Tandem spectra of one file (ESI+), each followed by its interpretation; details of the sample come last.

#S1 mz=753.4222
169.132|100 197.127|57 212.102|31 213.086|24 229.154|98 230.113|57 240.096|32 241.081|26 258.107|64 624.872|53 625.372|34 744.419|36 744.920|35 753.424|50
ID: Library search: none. No formula scored well. Retention time: 4.1 min.

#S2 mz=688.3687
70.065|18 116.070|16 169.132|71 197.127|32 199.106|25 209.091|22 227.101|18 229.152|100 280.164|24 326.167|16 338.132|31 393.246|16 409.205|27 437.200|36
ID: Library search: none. No formula scored well. Fragments with one fitting formula: 116.070 C5H10NO2+, 70.065 C4H8N+. Retention time: 4.1 min.

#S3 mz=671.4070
120.080|3 171.149|4 195.112|3 199.143|4 217.132|6(C13H17N2O+) 245.127|8(C14H17N2O2+) 279.169|6(C15H23N2O3+) 342.179|5 360.190|5 376.220|18 377.223|4 473.272|100 474.275|27 475.278|5
ID: [M+H]+ of C35H54N6O7; a weak lead is CC(C)CC(NC(=O)C(Cc1ccccc1)NC(=O)C1CCCN1C(=O)C1CCCN1C(=O)C(NC(=O)C(N)C(C)C)C(C)C)C(=O)O or something close to it. (p = 0.58). Retention time: 4.1 min.
Possible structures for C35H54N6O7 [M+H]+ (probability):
  CC(C)CC(NC(=O)C(Cc1ccccc1)NC(=O)C1CCCN1C(=O)C1CCCN1C(=O)C(NC(=O)C(N)C(C)C)C(C)C)C(=O)O (0.58)
  CCC(C)C(NC(=O)C(Cc1ccccc1)NC(=O)C1CCCN1C(=O)C1CCCN1C(=O)C(NC(=O)C(N)C(C)C)C(C)C)C(=O)O (in silico) (0.05)
  other (0.37)

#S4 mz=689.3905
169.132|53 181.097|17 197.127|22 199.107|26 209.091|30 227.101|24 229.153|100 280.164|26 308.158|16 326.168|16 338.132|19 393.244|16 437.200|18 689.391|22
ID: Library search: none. No formula scored well. Retention time: 4.1 min.

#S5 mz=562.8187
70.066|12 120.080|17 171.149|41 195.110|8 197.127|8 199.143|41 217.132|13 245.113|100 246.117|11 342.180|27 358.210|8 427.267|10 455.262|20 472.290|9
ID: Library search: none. No formula scored well. Fragments with one fitting formula: 70.066 C4H8N+. Retention time: 4.1 min.

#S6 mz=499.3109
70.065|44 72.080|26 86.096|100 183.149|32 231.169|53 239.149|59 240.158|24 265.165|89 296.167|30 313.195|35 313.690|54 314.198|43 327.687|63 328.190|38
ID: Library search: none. No formula scored well. Fragments with one fitting formula: 86.096 C5H12N+, 72.080 C4H10N+, 70.065 C4H8N+. Retention time: 4.1 min.

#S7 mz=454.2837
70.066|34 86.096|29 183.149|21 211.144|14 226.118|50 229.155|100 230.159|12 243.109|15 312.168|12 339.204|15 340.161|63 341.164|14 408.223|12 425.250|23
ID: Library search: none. No formula scored well. Fragments with one fitting formula: 86.096 C5H12N+, 70.066 C4H8N+. Retention time: 4.2 min.

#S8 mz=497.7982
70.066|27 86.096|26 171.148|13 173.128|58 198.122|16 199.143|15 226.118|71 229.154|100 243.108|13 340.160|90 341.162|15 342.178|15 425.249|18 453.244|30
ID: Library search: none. No formula scored well. Fragments with one fitting formula: 86.096 C5H12N+, 70.066 C4H8N+. Retention time: 4.2 min.

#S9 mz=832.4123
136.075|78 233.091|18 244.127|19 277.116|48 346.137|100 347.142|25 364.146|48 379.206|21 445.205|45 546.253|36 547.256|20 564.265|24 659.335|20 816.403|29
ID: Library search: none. No formula scored well. Retention time: 4.2 min.

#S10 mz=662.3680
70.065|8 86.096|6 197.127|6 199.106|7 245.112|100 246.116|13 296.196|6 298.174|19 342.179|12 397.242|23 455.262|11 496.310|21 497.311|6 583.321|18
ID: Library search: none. No formula scored well. Fragments with one fitting formula: 86.096 C5H12N+, 70.065 C4H8N+. Retention time: 4.2 min.

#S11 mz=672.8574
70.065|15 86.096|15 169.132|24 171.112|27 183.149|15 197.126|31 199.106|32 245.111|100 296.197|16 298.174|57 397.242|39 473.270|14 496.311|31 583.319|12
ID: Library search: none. No formula scored well. Fragments with one fitting formula: 86.096 C5H12N+, 70.065 C4H8N+. Retention time: 4.3 min.

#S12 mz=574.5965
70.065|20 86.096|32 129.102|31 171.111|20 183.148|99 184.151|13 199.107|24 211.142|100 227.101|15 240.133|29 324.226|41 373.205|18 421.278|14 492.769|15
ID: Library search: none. No formula scored well. Fragments with one fitting formula: 86.096 C5H12N+, 70.065 C4H8N+. Retention time: 4.3 min.

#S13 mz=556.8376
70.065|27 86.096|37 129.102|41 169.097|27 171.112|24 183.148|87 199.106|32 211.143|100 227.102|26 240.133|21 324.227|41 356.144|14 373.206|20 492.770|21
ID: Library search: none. No formula scored well. Fragments with one fitting formula: 86.096 C5H12N+, 70.065 C4H8N+. Retention time: 4.3 min.

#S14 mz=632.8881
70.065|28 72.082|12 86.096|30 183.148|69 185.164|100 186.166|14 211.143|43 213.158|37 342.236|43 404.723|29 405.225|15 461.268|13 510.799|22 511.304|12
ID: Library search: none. No formula scored well. Fragments with one fitting formula: 86.096 C5H12N+, 72.082 C4H10N+, 70.065 C4H8N+. Retention time: 4.3 min.

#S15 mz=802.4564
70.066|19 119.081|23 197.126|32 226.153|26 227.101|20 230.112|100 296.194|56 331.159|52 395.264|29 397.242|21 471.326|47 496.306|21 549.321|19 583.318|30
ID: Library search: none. No formula scored well. Fragments with one fitting formula: 70.066 C4H8N+. Retention time: 4.3 min.

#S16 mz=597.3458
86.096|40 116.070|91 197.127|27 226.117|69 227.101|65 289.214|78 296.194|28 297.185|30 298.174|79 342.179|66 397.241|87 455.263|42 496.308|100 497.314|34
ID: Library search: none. No formula scored well. Fragments with one fitting formula: 116.070 C5H10NO2+, 86.096 C5H12N+. Retention time: 4.3 min.

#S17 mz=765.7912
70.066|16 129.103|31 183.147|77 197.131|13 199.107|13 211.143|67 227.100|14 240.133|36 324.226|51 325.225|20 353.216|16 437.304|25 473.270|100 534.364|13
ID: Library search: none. No formula scored well. Fragments with one fitting formula: 70.066 C4H8N+. Retention time: 4.3 min.

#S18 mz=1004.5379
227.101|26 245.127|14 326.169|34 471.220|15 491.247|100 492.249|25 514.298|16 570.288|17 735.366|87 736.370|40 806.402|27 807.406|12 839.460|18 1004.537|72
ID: Tentative composition C51H74N9O12+. (p = 0.58). Retention time: 4.3 min.

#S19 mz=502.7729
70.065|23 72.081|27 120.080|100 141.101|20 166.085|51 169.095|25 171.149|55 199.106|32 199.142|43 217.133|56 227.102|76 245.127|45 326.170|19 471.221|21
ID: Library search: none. No formula scored well. Fragments with one fitting formula: 72.081 C4H10N+, 70.065 C4H8N+. Retention time: 4.3 min.

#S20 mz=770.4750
171.148|4 197.127|3 199.143|9(C10H19N2O2+) 245.127|4(C14H17N2O2+) 279.169|4 298.210|3 342.179|4 360.189|3 376.221|13 473.272|100 474.276|28 475.278|5 572.340|5 770.475|6(C40H64N7O8+ precursor)
ID: Likely formula C40H63N7O8 ([M+H]+, ion C40H64N7O8+). A better scan would help confirm this. (p = 0.87). Retention time: 4.3 min.
Possible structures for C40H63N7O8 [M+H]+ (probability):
  CC(C)CC(NC(=O)C(Cc1ccccc1)NC(=O)C1CCCN1C(=O)C1CCCN1C(=O)C(NC(=O)C(NC(=O)C(N)C(C)C)C(C)C)C(C)C)C(=O)O (in silico) (0.13)
  other (0.87)

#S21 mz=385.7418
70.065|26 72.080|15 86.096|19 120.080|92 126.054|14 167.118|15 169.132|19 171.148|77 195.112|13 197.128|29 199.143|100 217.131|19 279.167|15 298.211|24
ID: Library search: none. No formula scored well. Fragments with one fitting formula: 86.096 C5H12N+, 72.080 C4H10N+, 70.065 C4H8N+. Retention time: 4.4 min.

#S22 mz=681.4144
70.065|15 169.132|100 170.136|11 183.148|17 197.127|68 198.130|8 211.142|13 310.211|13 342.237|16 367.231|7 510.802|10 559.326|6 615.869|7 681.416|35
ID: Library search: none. No formula scored well. Fragments with one fitting formula: 70.065 C4H8N+. Retention time: 4.4 min.

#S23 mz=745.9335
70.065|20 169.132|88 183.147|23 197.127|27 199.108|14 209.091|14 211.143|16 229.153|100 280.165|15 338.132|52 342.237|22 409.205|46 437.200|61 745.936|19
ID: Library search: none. No formula scored well. Fragments with one fitting formula: 70.065 C4H8N+. Retention time: 4.4 min.

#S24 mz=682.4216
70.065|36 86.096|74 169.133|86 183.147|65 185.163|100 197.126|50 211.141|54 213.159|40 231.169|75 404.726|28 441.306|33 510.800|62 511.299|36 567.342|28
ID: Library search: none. No formula scored well. Fragments with one fitting formula: 86.096 C5H12N+, 70.065 C4H8N+. Retention time: 4.4 min.

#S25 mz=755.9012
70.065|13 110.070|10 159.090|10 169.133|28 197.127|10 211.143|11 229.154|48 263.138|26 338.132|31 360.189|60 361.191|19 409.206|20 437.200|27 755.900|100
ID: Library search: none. No formula scored well. Fragments with one fitting formula: 70.065 C4H8N+. Retention time: 4.4 min.

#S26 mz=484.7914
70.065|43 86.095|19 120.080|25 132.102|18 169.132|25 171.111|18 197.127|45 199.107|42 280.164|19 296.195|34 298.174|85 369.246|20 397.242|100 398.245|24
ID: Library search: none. No formula scored well. Fragments with one fitting formula: 86.095 C5H12N+, 70.065 C4H8N+. Retention time: 4.5 min.

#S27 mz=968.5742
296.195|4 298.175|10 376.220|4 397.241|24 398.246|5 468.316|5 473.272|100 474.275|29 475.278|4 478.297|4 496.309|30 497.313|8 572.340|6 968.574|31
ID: Likely formula C49H77N9O11 ([M+H]+, ion C49H78N9O11+). A better scan would help confirm this. (p = 0.84). Retention time: 4.5 min.
Possible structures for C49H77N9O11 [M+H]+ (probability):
  CC(C)CC(NC(=O)C(Cc1ccccc1)NC(=O)C1CCCN1C(=O)C1CCCN1C(=O)C(NC(=O)C(NC(=O)C(NC(=O)C1CCCN1C(=O)C(N)C(C)O)C(C)C)C(C)C)C(C)C)C(=O)O (0.31)
  other (0.69)

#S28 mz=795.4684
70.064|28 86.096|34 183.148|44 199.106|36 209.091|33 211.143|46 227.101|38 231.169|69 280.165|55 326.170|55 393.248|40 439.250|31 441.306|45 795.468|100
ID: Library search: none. No formula scored well. Fragments with one fitting formula: 86.096 C5H12N+, 70.064 C4H8N+. Retention time: 4.5 min.

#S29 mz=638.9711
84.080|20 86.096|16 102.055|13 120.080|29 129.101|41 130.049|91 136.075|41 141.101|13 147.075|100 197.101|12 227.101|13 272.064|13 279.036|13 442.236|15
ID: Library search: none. No formula scored well. Fragments with one fitting formula: 102.055 C4H8NO2+, 86.096 C5H12N+, 84.080 C5H10N+. Retention time: 4.5 min.

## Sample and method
Source given for the study: food metagenome
Acquired on: maXis
Preparation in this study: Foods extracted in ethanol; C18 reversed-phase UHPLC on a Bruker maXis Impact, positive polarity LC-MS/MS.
Study design: Untargeted LC-MS/MS metabolomics of simple and complex foods extracted in ethanol, part of a global food survey (plate 1). Samples were run at different dilutions alongside solvent blanks and standard mixes.
Method: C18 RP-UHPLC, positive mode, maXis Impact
Dose: 1x dilution
Material: food
Extract: ethanol
Dataset: FOOD Project - Plate 1
